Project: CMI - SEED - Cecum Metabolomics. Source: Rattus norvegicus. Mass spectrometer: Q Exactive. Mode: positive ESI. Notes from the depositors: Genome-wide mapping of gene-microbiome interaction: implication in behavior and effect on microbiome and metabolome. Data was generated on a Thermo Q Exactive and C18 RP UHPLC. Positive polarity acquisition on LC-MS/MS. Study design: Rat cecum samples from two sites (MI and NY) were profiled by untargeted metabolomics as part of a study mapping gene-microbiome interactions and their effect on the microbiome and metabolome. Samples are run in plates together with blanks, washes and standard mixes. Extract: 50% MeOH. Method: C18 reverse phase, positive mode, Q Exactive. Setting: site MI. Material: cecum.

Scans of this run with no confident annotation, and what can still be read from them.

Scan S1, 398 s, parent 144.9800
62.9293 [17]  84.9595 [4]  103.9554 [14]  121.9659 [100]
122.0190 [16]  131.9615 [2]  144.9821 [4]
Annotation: Reads as inorganic or metal-containing ion. (p = 0.80)

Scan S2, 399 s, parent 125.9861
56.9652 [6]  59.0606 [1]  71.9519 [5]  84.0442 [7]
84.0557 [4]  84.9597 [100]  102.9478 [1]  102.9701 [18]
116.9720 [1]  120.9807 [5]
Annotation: Probably not a sample metabolite as such: calcium adduct ion, CaC3H4NO2+. (p = 0.65)

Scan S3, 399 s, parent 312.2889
60.0448 [57][C2H6NO+]  67.0547 [26][C5H7+]  81.0701 [21][C6H9+]  95.0857 [29][C7H11+]
109.1014 [9][C8H13+]  248.9017 [28]  252.2686 [29][C17H34N+ (loss of C2H4O2)]  270.2784 [9][C17H36NO+ (loss of C2H2O)]
294.2784 [10][C19H36NO+ (loss of H2O)]  312.2892 [100][precursor]
Annotation: Tentatively the lipid Cer 19:0;O2 (C19H39NO3, [M+H-H2O]+). (p = 0.51)

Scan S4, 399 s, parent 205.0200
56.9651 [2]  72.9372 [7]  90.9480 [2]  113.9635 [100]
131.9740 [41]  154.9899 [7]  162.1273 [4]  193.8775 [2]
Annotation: Reads as inorganic or metal-containing ion. (p = 0.80)

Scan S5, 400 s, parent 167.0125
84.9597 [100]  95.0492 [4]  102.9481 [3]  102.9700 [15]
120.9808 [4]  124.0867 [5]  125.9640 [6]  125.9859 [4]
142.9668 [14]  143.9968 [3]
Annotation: Reads as inorganic or metal-containing ion. (p = 0.80)

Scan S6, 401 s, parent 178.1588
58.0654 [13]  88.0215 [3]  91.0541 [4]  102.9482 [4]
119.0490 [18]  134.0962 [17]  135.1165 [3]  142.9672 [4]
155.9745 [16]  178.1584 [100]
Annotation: Ion formula probably C12H20N+.

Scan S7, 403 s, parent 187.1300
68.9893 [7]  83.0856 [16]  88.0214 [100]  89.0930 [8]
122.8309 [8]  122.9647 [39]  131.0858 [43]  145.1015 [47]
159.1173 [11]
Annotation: No annotation.

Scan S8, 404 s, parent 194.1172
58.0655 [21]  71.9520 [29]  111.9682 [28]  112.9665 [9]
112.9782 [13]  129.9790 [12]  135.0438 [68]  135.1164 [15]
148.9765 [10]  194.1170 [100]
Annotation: Likely formula C11H16NO2 ([M]+, ion C11H16NO2+).

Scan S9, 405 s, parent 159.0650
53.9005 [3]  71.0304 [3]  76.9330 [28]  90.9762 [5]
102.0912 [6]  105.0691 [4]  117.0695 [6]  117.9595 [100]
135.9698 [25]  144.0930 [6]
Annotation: Reads as inorganic or metal-containing ion. (p = 0.80)

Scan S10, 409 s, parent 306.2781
79.0543 [1]  81.0698 [1]  82.0651 [4][C5H8N+]  121.1008 [1]
264.2679 [100][C18H34N+ (loss of C2H2O)]  265.2502 [1]  265.2728 [11]  306.2789 [12][precursor]
Annotation: Ion formula probably C20H36NO+. (p = 0.74)

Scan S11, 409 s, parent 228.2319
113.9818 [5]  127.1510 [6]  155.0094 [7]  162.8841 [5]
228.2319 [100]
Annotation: Ion formula probably C14H30NO+.

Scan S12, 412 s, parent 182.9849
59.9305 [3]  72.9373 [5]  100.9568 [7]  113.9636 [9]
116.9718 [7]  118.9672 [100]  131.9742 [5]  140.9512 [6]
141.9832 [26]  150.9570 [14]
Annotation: Reads as inorganic or metal-containing ion. (p = 0.80)

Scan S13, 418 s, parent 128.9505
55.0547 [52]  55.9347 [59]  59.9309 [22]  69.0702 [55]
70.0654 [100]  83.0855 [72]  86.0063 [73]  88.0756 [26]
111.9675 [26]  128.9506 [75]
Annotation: Probably not a sample metabolite as such: iron adduct ion, FeC2H3NO2+. A better scan would help confirm this. (p = 0.95)

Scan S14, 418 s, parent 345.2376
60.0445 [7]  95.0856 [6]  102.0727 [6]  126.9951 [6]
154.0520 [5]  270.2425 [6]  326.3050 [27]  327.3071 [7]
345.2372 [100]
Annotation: Ion formula probably C17H33N2O5+. A better scan would help confirm this.

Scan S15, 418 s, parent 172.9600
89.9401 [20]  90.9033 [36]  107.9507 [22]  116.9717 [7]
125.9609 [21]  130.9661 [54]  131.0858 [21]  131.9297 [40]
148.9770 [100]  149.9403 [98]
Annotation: Reads as inorganic or metal-containing ion. (p = 0.80)
